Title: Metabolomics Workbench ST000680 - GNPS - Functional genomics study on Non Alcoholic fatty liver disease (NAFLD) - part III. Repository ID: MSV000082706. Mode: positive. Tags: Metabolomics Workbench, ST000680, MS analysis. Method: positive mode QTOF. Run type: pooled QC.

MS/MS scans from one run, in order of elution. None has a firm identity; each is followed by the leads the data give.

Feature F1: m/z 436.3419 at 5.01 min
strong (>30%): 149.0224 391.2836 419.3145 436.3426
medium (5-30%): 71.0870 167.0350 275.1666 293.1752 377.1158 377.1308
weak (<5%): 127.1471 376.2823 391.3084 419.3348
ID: [M+NH4]+ of C26H42O4; probably Diisononyl phthalate, CC(C)CCCCCCOC(=O)c1ccccc1C(=O)OCCCCCCC(C)C or a near isomer. Class: Benzene and substituted derivatives. (p = 0.76).
Candidates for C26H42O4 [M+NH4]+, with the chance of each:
- Diisononyl phthalate, CC(C)CCCCCCOC(=O)c1ccccc1C(=O)OCCCCCCC(C)C, p=0.76
- Bis(3,5,5-trimethylhexyl) phthalate, CC(CCOC(=O)c1ccccc1C(=O)OCCC(C)CC(C)(C)C)CC(C)(C)C, p=0.06
- Dinonyl phthalate, CCCCCCCCCOC(=O)c1ccccc1C(=O)OCCCCCCCCC, p=0.03
- something else, p=0.15
Peaks:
- 127.1471 C9H19+
- 149.0224 C8H5O3+
- 293.1752 C17H25O4+
- 376.2823 C23H38NO3+ (loss of C3H8O)
- 391.2836 C24H39O4+ (loss of C2H7N)
- 419.3145 C26H43O4+ (loss of NH3)
- 436.3426 precursor

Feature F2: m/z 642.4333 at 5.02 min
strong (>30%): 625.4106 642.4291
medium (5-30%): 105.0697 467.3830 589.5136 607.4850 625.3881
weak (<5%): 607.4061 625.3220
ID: Neutral losses: NH3 to 625.4106. Low-mass fragments fit 105.0697 C8H9+. No formula scored well. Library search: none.

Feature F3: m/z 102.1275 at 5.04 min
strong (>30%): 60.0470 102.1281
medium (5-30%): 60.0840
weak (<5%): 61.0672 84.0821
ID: Best ion formula, uncertain: C6H16N+.

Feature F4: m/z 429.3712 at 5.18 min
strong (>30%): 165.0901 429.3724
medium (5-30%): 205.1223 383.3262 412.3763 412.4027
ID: Formula candidates: C29H49O2+ 0.68. If C29H49O2+: assigned ions: 205.1223 C13H17O2+, 165.0901 C10H13O2+. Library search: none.

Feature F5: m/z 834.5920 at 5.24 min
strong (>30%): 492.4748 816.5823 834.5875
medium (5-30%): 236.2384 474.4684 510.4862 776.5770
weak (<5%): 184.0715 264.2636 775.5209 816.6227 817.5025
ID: Tentatively the lipid Hex2Cer 32:1;O2 (C44H83NO13, [M+H]+). (p = 0.56).
Peaks:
- 236.2384 C16H30N+
- 474.4684 C32H60NO+
- 492.4748 C32H62NO2+
- 510.4862 C32H64NO3+
- 775.5209 C41H75O13+ (loss of C3H9N)
- 816.5823 C44H82NO12+ (loss of H2O)
- 834.5875 precursor

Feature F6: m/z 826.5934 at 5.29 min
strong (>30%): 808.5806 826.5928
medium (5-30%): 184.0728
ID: Ion C46H85NO9P+, likely [M+H]+ of C46H84NO9P; structure open. Class: Glycerophospholipids. (p = 0.84).
Peaks:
- 184.0728 C5H15NO4P+
- 808.5806 C46H83NO8P+ (loss of H2O)
- 826.5928 precursor

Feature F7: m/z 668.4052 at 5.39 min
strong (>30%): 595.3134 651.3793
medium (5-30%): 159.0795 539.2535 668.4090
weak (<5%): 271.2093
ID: Neutral losses: NH3 to 651.3793. Formula candidates: C41H54N3O5+ 0.26. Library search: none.

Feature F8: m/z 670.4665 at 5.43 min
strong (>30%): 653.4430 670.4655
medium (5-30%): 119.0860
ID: Ion C40H64NO7+, likely [M+NH4]+ of C40H60O7; structure open. (p = 0.79).
Candidates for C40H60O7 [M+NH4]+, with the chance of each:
- CCCCCCCCCCCCCCCCCC(=O)OCC(O)C1OC(c2ccc(C)cc2)OC2COC(c3ccc(C)cc3)OC21, p=0.30
- CCCCCCCCCCCCCCCCCC(=O)OCC(O)C1OC(c2ccc(C)c(C)c2)OC2COC(c3ccccc3)OC21 (in silico), p=0.03
- CCCCCCCCCCCCCCCC(=O)OCC(O)C1OC(c2ccc(CC)cc2)OC2COC(c3ccc(CC)cc3)OC21 (in silico), p=0.03
- something else, p=0.64
Peaks:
- 119.0860 C9H11+
- 653.4430 C40H61O7+ (loss of NH3)
- 670.4655 precursor

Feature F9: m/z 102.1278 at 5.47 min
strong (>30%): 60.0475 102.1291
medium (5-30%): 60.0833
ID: Best ion formula, uncertain: C6H16N+.

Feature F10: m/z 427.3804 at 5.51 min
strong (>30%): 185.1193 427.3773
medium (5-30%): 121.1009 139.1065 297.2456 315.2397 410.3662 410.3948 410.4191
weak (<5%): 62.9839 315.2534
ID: Ion formula C26H51O4+; adduct and structure open. This scan alone may not settle the call.

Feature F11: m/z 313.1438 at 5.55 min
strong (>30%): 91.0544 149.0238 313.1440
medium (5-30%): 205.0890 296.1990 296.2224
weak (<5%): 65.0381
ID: [M+H]+ of C19H20O4; probably Benzyl butyl phthalate, CCCCOC(=O)c1ccccc1C(=O)OCc1ccccc1 or a near isomer. (p = 0.81).
Candidates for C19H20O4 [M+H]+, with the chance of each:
- Benzyl butyl phthalate, CCCCOC(=O)c1ccccc1C(=O)OCc1ccccc1, p=0.45
- something else, p=0.55
Peaks:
- 65.0381 C5H5+
- 91.0544 C7H7+
- 149.0238 C8H5O3+
- 313.1440 precursor

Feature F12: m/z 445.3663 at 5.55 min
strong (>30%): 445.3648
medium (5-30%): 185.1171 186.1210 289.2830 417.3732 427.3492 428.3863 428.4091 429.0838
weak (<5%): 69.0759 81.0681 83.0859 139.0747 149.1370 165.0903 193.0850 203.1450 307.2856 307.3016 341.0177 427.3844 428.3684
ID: Best ion formula, uncertain: C29H49O3+.

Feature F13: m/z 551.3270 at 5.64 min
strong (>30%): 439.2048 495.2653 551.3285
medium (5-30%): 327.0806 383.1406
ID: Tentatively bis(2,4-ditert-butylphenyl) phenyl phosphate, CC(C)(C)c1ccc(OP(=O)(Oc2ccccc2)Oc2ccc(C(C)(C)C)cc2C(C)(C)C)c(C(C)(C)C)c1 (C34H47O4P, [M+H]+). Class: Organic phosphoric acids and derivatives. (p = 0.55).
Candidates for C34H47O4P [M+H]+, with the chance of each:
- bis(2,4-ditert-butylphenyl) phenyl phosphate, CC(C)(C)c1ccc(OP(=O)(Oc2ccccc2)Oc2ccc(C(C)(C)C)cc2C(C)(C)C)c(C(C)(C)C)c1, p=0.55
- something else, p=0.45
Peaks:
- 383.1406 C22H24O4P+
- 439.2048 C26H32O4P+
- 495.2653 C30H40O4P+ (loss of C4H8)
- 551.3285 precursor

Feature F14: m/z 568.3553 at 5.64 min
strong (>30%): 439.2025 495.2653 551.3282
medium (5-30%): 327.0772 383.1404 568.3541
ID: Ion C34H51NO4P+, likely [M+NH4]+ of C34H47O4P; structure open. (p = 0.90).
Candidates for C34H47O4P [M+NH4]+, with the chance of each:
- bis(2,4-ditert-butylphenyl) phenyl phosphate, CC(C)(C)c1ccc(OP(=O)(Oc2ccccc2)Oc2ccc(C(C)(C)C)cc2C(C)(C)C)c(C(C)(C)C)c1, p=0.22
- CC(C)(C)c1ccc(OP(=O)(Oc2ccc(C(C)(C)C)cc2)Oc2ccc(C(C)(C)C)cc2C(C)(C)C)cc1 (in silico), p=0.12
- something else, p=0.66
Peaks:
- 327.0772 C18H16O4P+
- 383.1404 C22H24O4P+
- 439.2025 C26H32O4P+
- 495.2653 C30H40O4P+ (loss of C4H11N)
- 551.3282 C34H48O4P+ (loss of NH3)
- 568.3541 precursor

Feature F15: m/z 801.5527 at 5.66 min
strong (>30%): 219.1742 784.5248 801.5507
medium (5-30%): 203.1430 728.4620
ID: Tentatively Irganox 3114, CC(C)(C)c1cc(Cn2c(=O)n(Cc3cc(C(C)(C)C)c(O)c(C(C)(C)C)c3)c(=O)n(Cc3cc(C(C)(C)C)c(O)c(C(C)(C)C)c3)c2=O)cc(C(C)(C)C)c1O (C48H69N3O6, [M+NH4]+). Class: Benzene and substituted derivatives. (p = 0.66).
Candidates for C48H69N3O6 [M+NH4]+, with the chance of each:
- Irganox 3114, CC(C)(C)c1cc(Cn2c(=O)n(Cc3cc(C(C)(C)C)c(O)c(C(C)(C)C)c3)c(=O)n(Cc3cc(C(C)(C)C)c(O)c(C(C)(C)C)c3)c2=O)cc(C(C)(C)C)c1O, p=0.66
- something else, p=0.34
Peaks:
- 203.1430 C14H19O+
- 219.1742 C15H23O+
- 728.4620 C44H62N3O6+ (loss of C4H11N)
- 784.5248 C48H70N3O6+ (loss of NH3)
- 801.5507 precursor
